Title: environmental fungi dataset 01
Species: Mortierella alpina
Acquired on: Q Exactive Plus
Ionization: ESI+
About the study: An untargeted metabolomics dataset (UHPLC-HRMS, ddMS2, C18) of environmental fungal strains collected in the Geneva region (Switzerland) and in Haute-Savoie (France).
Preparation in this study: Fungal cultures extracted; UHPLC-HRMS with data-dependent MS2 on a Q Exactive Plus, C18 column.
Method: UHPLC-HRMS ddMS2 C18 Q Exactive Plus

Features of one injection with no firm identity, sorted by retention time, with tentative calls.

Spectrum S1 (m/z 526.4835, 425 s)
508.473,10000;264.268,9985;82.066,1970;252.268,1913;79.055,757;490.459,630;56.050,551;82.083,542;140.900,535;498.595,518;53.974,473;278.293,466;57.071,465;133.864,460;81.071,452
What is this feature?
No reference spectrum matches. No confident formula.

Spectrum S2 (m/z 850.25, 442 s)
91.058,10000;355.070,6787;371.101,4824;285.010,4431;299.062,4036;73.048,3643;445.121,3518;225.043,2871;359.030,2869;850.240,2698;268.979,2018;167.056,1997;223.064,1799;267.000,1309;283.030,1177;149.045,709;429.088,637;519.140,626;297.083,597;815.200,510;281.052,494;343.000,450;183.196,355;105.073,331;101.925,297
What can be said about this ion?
Reads as siloxane background ion.

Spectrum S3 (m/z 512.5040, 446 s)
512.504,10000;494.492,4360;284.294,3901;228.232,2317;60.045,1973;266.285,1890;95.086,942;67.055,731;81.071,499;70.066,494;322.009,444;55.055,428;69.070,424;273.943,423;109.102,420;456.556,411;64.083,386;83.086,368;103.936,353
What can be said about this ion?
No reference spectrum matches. No confident formula.

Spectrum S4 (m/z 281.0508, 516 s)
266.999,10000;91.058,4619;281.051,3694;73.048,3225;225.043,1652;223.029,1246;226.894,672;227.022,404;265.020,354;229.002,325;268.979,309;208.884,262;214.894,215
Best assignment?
Reads as siloxane background ion.
